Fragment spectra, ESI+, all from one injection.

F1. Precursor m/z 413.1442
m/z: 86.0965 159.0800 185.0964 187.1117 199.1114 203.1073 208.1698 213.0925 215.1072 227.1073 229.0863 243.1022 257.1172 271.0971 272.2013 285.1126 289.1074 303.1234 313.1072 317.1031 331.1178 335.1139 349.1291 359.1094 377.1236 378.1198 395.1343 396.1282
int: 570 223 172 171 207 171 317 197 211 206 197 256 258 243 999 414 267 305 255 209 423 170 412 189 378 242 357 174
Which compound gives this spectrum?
Precursor loses H2O to 395.1343, 2 H2O to 377.1236, CH2O2 + H2O to 349.1291. Small ions: 86.0965 C5H12N+. Possible markers: 86.0965 (leucine or isoleucine immonium). tR 3.7 min.

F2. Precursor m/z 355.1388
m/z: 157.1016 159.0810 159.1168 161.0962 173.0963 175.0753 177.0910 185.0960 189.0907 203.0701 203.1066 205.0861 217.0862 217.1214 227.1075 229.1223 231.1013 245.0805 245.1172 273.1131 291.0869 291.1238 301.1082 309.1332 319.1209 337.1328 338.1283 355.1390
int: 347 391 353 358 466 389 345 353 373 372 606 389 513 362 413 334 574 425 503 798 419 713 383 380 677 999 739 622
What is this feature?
C17H23O8+; most likely C17H22O8 as [M+H]+. No structure assigned. (p = 0.94). tR 3.7 min.
Fragment ions: 355.1390 = precursor | 309.1332 = C16H21O6+ loss of CH2O2 | 301.1082 = C17H17O5+ loss of 3 H2O | 291.1238 = C16H19O5+ loss of CH2O2 + H2O | 291.0869 = C15H15O6+ loss of C2H8O2 | 273.1131 = C16H17O4+ loss of CH6O4 | 245.1172 = C15H17O3+ loss of C2H6O5 | 245.0805 = C14H13O4+ loss of C3H10O4 | 231.1013 = C14H15O3+ loss of C3H8O5 | 229.1223 = C15H17O2+ loss of C2H6O6 | 227.1075 = C15H15O2+ loss of C2H8O6 | 217.0862 = C13H13O3+ loss of C4H10O5 | 205.0861 = C12H13O3+ loss of C5H10O5 | 203.1066 = C13H15O2+ loss of C4H8O6 | 203.0701 = C12H11O3+ loss of C5H12O5 | 189.0907 = C12H13O2+ loss of C5H10O6 | 185.0960 = C13H13O+ loss of C4H10O7 | 177.0910 = C11H13O2+ loss of C6H10O6 | 175.0753 = C11H11O2+ loss of C6H12O6 | 173.0963 = C12H13O+ loss of C5H10O7 | 161.0962 = C11H13O+ loss of C6H10O7 | 159.1168 = C12H15+ loss of C5H8O8 | 159.0810 = C11H11O+ loss of C6H12O7 | 157.1016 = C12H13+ loss of C5H10O8

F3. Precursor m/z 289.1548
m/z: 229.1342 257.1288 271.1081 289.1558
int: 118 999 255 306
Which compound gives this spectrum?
[M+H]+ of C16H20N2O3; best candidate, uncertain: COC(=O)c1ccc(C)cc1C1=NC(C)(C(C)C)C(=O)N1. (p = 0.62). tR 3.7 min.
Ranked candidates for C16H20N2O3 [M+H]+: 0.62 COC(=O)c1ccc(C)cc1C1=NC(C)(C(C)C)C(=O)N1 | 0.16 Imazamethabenz methyl (meta), COC(=O)c1cc(C)ccc1C1=NC(C)(C(C)C)C(=O)N1 | 0.06 Rollipyrrole, C=CC1=C(C)C(=O)NC1(C=C1NC(=O)C(CC)=C1C)OC | 0.04 CCC1=C(C)C(=O)NC1=Cc1[nH]c(C)c(C(=O)OC)c1C | 0.12 not listed
Fragment ions: 289.1558 = precursor | 257.1288 = C15H17N2O2+ loss of CH4O | 229.1342 = C14H17N2O+ loss of C2H4O2

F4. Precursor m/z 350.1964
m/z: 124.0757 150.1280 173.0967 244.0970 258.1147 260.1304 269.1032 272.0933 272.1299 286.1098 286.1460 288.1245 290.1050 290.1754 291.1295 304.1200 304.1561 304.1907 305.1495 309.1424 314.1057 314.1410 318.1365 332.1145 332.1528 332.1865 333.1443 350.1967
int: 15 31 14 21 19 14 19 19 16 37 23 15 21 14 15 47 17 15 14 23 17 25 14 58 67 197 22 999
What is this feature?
Precursor loses H2O to 332.1865. Small ions: 150.1280 C10H16N+, 124.0757 C7H10NO+. tR 3.7 min.

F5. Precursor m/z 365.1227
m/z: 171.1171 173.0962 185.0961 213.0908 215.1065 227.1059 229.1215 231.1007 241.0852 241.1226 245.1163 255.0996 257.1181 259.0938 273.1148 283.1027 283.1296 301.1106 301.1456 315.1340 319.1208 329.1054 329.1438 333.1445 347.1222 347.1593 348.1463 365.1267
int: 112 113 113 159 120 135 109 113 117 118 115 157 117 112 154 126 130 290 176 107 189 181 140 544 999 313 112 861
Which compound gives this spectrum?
Small ions: 171.1171 C13H15+. tR 3.8 min.

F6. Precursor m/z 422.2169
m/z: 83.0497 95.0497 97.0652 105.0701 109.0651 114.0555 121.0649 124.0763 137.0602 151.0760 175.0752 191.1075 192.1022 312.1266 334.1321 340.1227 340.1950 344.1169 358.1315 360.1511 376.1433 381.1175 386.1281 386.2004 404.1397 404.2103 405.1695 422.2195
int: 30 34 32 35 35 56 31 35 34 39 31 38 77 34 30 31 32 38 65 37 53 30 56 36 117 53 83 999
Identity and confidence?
Best ion formula, uncertain: C22H32NO7+. A better scan would help confirm this. tR 3.8 min.

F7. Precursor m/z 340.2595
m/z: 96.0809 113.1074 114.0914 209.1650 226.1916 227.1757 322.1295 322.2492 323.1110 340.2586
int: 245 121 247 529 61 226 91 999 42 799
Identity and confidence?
[M+H]+ of C18H33N3O3; best candidate, uncertain: O=C1CCCCCNC(=O)CCCCCNC(=O)CCCCCN1. Likely class: Lactams. (p = 0.68). tR 3.8 min.
Ranked candidates: 0.68 O=C1CCCCCNC(=O)CCCCCNC(=O)CCCCCN1 as [M+H]+ | 0.03 6-[6-(6-aminohexanoylamino)hexanoylamino]hexanoic acid, NCCCCCC(=O)NCCCCCC(=O)NCCCCCC(=O)O as [M+H-H2O]+ | 0.29 not listed
Fragment ions: 340.2586 = precursor | 322.2492 = C18H32N3O2+ loss of H2O | 227.1757 = C12H23N2O2+ loss of C6H11NO | 226.1916 = C12H24N3O+ loss of C6H10O2 | 209.1650 = C12H21N2O+ loss of C6H13NO2 | 114.0914 = C6H12NO+ | 113.1074 = C6H13N2+ | 96.0809 = C6H10N+

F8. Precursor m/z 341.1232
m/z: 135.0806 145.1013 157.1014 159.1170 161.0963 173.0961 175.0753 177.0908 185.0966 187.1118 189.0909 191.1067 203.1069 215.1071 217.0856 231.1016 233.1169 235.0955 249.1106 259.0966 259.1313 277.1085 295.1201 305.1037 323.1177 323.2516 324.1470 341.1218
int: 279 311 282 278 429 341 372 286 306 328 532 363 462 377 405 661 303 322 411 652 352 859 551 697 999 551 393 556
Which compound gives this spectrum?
C16H21O8+; most likely C16H20O8 as [M+H]+. No structure assigned. (p = 0.95). tR 3.8 min.
Fragment ions: 341.1218 = precursor | 259.0966 = C15H15O4+ loss of CH6O4 | 233.1169 = C14H17O3+ loss of C2H4O5 | 231.1016 = C14H15O3+ loss of C2H6O5 | 217.0856 = C13H13O3+ loss of C3H8O5 | 215.1071 = C14H15O2+ loss of C2H6O6 | 203.1069 = C13H15O2+ loss of C3H6O6 | 191.1067 = C12H15O2+ loss of C4H6O6 | 189.0909 = C12H13O2+ loss of C4H8O6 | 187.1118 = C13H15O+ loss of C3H6O7 | 185.0966 = C13H13O+ loss of C3H8O7 | 177.0908 = C11H13O2+ loss of C5H8O6 | 175.0753 = C11H11O2+ loss of C5H10O6 | 173.0961 = C12H13O+ loss of C4H8O7 | 161.0963 = C11H13O+ loss of C5H8O7 | 159.1170 = C12H15+ loss of C4H6O8 | 157.1014 = C12H13+ loss of C4H8O8 | 145.1013 = C11H13+ loss of C5H8O8 | 135.0806 = C9H11O+

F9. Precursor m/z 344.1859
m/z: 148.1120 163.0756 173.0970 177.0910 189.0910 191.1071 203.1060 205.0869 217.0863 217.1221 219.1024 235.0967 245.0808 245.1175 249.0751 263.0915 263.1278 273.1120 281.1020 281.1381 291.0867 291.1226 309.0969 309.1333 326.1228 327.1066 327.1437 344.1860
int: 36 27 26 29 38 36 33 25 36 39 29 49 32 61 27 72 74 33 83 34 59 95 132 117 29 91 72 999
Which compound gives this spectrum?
Best ion formula, uncertain: C20H26NO4+. (p = 0.85). tR 3.8 min.
Fragment ions: 344.1860 = precursor | 273.1120 = C16H17O4+ loss of C4H9N | 263.1278 = C15H19O4+ loss of C5H7N | 245.1175 = C15H17O3+ loss of C5H9NO | 245.0808 = C14H13O4+ loss of C6H13N | 235.0967 = C13H15O4+ loss of C7H11N | 219.1024 = C13H15O3+ loss of C7H11NO | 217.1221 = C14H17O2+ loss of C6H9NO2 | 217.0863 = C13H13O3+ loss of C7H13NO | 205.0869 = C12H13O3+ loss of C8H13NO | 203.1060 = C13H15O2+ loss of C7H11NO2 | 191.1071 = C12H15O2+ loss of C8H11NO2 | 189.0910 = C12H13O2+ loss of C8H13NO2 | 177.0910 = C11H13O2+ loss of C9H13NO2 | 173.0970 = C12H13O+ loss of C8H13NO3 | 163.0756 = C10H11O2+ loss of C10H15NO2 | 148.1120 = C10H14N+ loss of C10H12O4

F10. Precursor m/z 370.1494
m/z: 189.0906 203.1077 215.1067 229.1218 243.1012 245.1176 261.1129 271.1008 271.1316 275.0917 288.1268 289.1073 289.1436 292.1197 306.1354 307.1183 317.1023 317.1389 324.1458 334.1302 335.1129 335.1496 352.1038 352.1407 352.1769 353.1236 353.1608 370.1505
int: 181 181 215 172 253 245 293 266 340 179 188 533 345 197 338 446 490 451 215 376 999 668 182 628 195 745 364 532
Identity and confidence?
C17H24NO8+; most likely C17H20O8 as [M+NH4]+. No structure assigned. (p = 0.86). tR 3.9 min.
Fragment ions: 370.1505 = precursor | 353.1236 = C17H21O8+ loss of NH3 | 335.1129 = C17H19O7+ loss of H2O + NH3 | 317.1023 = C17H17O6+ loss of 2 H2O + NH3 | 307.1183 = C16H19O6+ loss of CH5NO2 | 289.1073 = C16H17O5+ loss of CH7NO3 | 275.0917 = C15H15O5+ loss of C2H9NO3 | 261.1129 = C15H17O4+ loss of C2H7NO4 | 245.1176 = C15H17O3+ loss of C2H7NO5 | 243.1012 = C15H15O3+ loss of C2H9NO5 | 229.1218 = C15H17O2+ loss of C2H7NO6 | 215.1067 = C14H15O2+ loss of C3H9NO6 | 203.1077 = C13H15O2+ loss of C4H9NO6 | 189.0906 = C12H13O2+ loss of C5H11NO6

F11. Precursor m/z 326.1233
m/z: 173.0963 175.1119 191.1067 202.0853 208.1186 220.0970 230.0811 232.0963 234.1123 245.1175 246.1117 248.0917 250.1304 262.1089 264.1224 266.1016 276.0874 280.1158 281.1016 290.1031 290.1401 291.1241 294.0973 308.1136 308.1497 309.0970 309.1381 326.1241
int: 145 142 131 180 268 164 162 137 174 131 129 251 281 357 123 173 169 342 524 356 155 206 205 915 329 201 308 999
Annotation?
C15H20NO7+; most likely C15H19NO7 as [M+H]+. No structure assigned. (p = 0.71). tR 3.9 min.
Fragment ions: 326.1241 = precursor | 309.0970 = C15H17O7+ loss of NH3 | 308.1136 = C15H18NO6+ loss of H2O | 294.0973 = C14H16NO6+ loss of CH4O | 290.1031 = C15H16NO5+ loss of 2 H2O | 281.1016 = C14H17O6+ loss of CH3NO | 276.0874 = C14H14NO5+ loss of CH6O2 | 266.1016 = C13H16NO5+ loss of C2H4O2 | 264.1224 = C14H18NO4+ loss of CH2O3 | 248.0917 = C13H14NO4+ loss of C2H6O3 | 234.1123 = C13H16NO3+ loss of C2H4O4 | 232.0963 = C13H14NO3+ loss of C2H6O4 | 230.0811 = C13H12NO3+ loss of C2H8O4 | 220.0970 = C12H14NO3+ loss of C3H6O4 | 191.1067 = C12H15O2+ loss of C3H5NO5 | 175.1119 = C12H15O+ loss of C3H5NO6 | 173.0963 = C12H13O+ loss of C3H7NO6

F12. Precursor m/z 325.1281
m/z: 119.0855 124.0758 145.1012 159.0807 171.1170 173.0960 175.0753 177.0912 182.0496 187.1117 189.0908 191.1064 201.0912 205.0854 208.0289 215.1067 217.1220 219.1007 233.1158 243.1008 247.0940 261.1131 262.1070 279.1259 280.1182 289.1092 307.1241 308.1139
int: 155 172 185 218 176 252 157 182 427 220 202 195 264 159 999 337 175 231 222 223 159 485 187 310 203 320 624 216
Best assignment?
Precursor loses CH2O2 + H2O to 261.1131. Small ions: 145.1012 C11H13+, 124.0758 C7H10NO+, 119.0855 C9H11+. tR 3.9 min.

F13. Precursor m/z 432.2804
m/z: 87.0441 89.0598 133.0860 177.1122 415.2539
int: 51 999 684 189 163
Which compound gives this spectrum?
Likely Nonaethylene glycol, OCCOCCOCCOCCOCCOCCOCCOCCOCCO (C18H38O10, [M+NH4]+). Likely class: Organooxygen compounds. (p = 0.88). tR 3.9 min.
Ranked candidates for C18H38O10 [M+NH4]+: 0.88 Nonaethylene glycol, OCCOCCOCCOCCOCCOCCOCCOCCOCCO | 0.12 not listed
Fragment ions: 415.2539 = C18H39O10+ loss of NH3 | 177.1122 = C8H17O4+ (piece *CCOCCOCCOCCO) | 133.0860 = C6H13O3+ (piece *CCOCCOCCO) | 89.0598 = C4H9O2+ (piece *CCOCCO) | 87.0441 = C4H7O2+

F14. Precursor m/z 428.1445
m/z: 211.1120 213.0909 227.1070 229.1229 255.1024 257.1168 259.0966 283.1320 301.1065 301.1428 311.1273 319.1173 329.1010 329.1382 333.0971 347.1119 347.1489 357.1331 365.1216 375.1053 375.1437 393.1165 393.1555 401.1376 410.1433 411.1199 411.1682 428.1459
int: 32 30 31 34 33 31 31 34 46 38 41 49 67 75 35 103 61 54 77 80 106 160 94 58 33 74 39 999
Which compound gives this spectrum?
Reads as metal adduct ion. (p = 0.61). tR 3.9 min.

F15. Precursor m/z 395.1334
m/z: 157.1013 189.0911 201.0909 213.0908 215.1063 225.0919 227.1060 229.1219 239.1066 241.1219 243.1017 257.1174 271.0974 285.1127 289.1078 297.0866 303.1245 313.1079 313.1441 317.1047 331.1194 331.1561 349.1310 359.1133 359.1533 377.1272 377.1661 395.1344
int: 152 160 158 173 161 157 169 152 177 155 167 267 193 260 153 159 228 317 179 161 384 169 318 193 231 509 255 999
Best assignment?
C19H23O9+; most likely C19H22O9 as [M+H]+. No structure assigned. (p = 0.94). tR 3.9 min.
Fragment ions: 395.1344 = precursor | 359.1133 = C19H19O7+ loss of 2 H2O | 313.1079 = C18H17O5+ loss of CH6O4 | 289.1078 = C16H17O5+ loss of C3H6O4 | 285.1127 = C17H17O4+ loss of C2H6O5 | 271.0974 = C16H15O4+ loss of C3H8O5 | 257.1174 = C16H17O3+ loss of C3H6O6 | 243.1017 = C15H15O3+ loss of C4H8O6 | 241.1219 = C16H17O2+ loss of C3H6O7 | 239.1066 = C16H15O2+ loss of C3H8O7 | 229.1219 = C15H17O2+ loss of C4H6O7 | 227.1060 = C15H15O2+ loss of C4H8O7 | 225.0919 = C15H13O2+ loss of C4H10O7 | 215.1063 = C14H15O2+ loss of C5H8O7 | 213.0908 = C14H13O2+ loss of C5H10O7 | 201.0909 = C13H13O2+ loss of C6H10O7 | 189.0911 = C12H13O2+ | 157.1013 = C12H13+

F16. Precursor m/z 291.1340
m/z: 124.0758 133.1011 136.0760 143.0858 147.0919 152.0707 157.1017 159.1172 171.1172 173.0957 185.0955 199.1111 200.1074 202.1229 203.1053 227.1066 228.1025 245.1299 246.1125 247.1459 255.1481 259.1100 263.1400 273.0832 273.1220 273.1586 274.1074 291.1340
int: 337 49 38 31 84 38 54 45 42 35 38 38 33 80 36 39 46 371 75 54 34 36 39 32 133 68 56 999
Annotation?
Ion formula C15H19N2O4+; adduct and structure open. (p = 0.99). tR 3.9 min.
Fragment ions: 291.1340 = precursor | 274.1074 = C15H16NO4+ loss of NH3 | 263.1400 = C14H19N2O3+ loss of CO | 246.1125 = C14H16NO3+ loss of CH3NO | 228.1025 = C14H14NO2+ loss of CH5NO2 | 202.1229 = C13H16NO+ loss of C2H3NO3 | 200.1074 = C13H14NO+ loss of C2H5NO3 | 199.1111 = C14H15O+ loss of CH4N2O3 | 185.0955 = C13H13O+ loss of C2H6N2O3 | 173.0957 = C12H13O+ loss of C3H6N2O3 | 171.1172 = C13H15+ loss of C2H4N2O4 | 159.1172 = C12H15+ loss of C3H4N2O4 | 157.1017 = C12H13+ loss of C3H6N2O4 | 152.0707 = C8H10NO2+ loss of C7H9NO2 | 147.0919 = C9H11N2+ loss of C6H8O4 | 143.0858 = C11H11+ loss of C4H8N2O4 | 136.0760 = C8H10NO+ loss of C7H9NO3 | 133.1011 = C10H13+ loss of C5H6N2O4 | 124.0758 = C7H10NO+ loss of C8H9NO3

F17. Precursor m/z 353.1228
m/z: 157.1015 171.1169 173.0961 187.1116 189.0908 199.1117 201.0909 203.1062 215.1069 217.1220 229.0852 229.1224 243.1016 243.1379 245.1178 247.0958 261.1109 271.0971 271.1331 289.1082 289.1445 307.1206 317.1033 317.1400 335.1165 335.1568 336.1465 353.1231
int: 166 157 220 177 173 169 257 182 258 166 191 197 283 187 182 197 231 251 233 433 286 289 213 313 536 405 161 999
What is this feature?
C17H21O8+; most likely C17H20O8 as [M+H]+. No structure assigned. (p = 0.88). tR 3.9 min.
Fragment ions: 353.1231 = precursor | 289.1082 = C16H17O5+ loss of CH2O2 + H2O | 271.0971 = C16H15O4+ loss of CH6O4 | 247.0958 = C14H15O4+ loss of C3H6O4 | 245.1178 = C15H17O3+ loss of C2H4O5 | 243.1016 = C15H15O3+ loss of C2H6O5 | 229.1224 = C15H17O2+ loss of C2H4O6 | 229.0852 = C14H13O3+ loss of C3H8O5 | 217.1220 = C14H17O2+ loss of C3H4O6 | 215.1069 = C14H15O2+ loss of C3H6O6 | 203.1062 = C13H15O2+ loss of C4H6O6 | 201.0909 = C13H13O2+ loss of C4H8O6 | 199.1117 = C14H15O+ loss of C3H6O7 | 189.0908 = C12H13O2+ loss of C5H8O6 | 187.1116 = C13H15O+ loss of C4H6O7 | 173.0961 = C12H13O+ loss of C5H8O7 | 171.1169 = C13H15+ loss of C4H6O8 | 157.1015 = C12H13+ loss of C5H8O8

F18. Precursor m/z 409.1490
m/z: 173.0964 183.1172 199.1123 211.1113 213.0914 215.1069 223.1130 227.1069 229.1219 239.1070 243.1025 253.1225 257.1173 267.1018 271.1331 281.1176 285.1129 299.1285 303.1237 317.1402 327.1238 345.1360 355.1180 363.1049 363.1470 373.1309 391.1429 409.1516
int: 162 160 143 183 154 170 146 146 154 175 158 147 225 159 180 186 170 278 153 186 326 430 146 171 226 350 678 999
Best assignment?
Ion formula C20H25O9+; adduct and structure open. (p = 1.00). tR 4.0 min.
Fragment ions: 409.1516 = precursor | 355.1180 = C20H19O6+ loss of 3 H2O | 327.1238 = C19H19O5+ loss of CH6O4 | 303.1237 = C17H19O5+ loss of C3H6O4 | 299.1285 = C18H19O4+ loss of C2H6O5 | 285.1129 = C17H17O4+ loss of C3H8O5 | 281.1176 = C18H17O3+ loss of C2H8O6 | 271.1331 = C17H19O3+ loss of C3H6O6 | 267.1018 = C17H15O3+ loss of C3H10O6 | 257.1173 = C16H17O3+ loss of C4H8O6 | 253.1225 = C17H17O2+ loss of C3H8O7 | 243.1025 = C15H15O3+ loss of C5H10O6 | 239.1070 = C16H15O2+ loss of C4H10O7 | 229.1219 = C15H17O2+ loss of C5H8O7 | 227.1069 = C15H15O2+ loss of C5H10O7 | 215.1069 = C14H15O2+ loss of C6H10O7 | 213.0914 = C14H13O2+ loss of C6H12O7 | 211.1113 = C15H15O+ loss of C5H10O8 | 199.1123 = C14H15O+ | 183.1172 = C14H15+ | 173.0964 = C12H13O+

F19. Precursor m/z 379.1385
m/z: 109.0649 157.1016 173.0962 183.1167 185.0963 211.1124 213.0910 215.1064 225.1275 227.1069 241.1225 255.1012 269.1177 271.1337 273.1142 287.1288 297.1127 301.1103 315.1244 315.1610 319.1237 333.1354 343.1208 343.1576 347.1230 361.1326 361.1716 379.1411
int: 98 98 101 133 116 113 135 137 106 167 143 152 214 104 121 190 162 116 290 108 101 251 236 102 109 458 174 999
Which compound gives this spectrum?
Ion formula C19H23O8+; adduct and structure open. (p = 0.98). tR 4.0 min.
Fragment ions: 379.1411 = precursor | 297.1127 = C18H17O4+ loss of CH6O4 | 287.1288 = C17H19O4+ loss of C2H4O4 | 271.1337 = C17H19O3+ loss of C2H4O5 | 269.1177 = C17H17O3+ loss of C2H6O5 | 255.1012 = C16H15O3+ loss of C3H8O5 | 241.1225 = C16H17O2+ loss of C3H6O6 | 227.1069 = C15H15O2+ loss of C4H8O6 | 225.1275 = C16H17O+ loss of C3H6O7 | 215.1064 = C14H15O2+ loss of C5H8O6 | 213.0910 = C14H13O2+ loss of C5H10O6 | 211.1124 = C15H15O+ loss of C4H8O7 | 185.0963 = C13H13O+ loss of C6H10O7 | 183.1167 = C14H15+ loss of C5H8O8 | 173.0962 = C12H13O+ | 157.1016 = C12H13+ | 109.0649 = C7H9O+

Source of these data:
Source given for the study: environmental samples
Acquired on: Q Exactive
This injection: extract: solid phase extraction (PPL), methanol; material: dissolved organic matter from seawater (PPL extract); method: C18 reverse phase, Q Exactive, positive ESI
Data set: Lab ETNP 2017 and 2018
Keywords: DOM, marine metabolomes
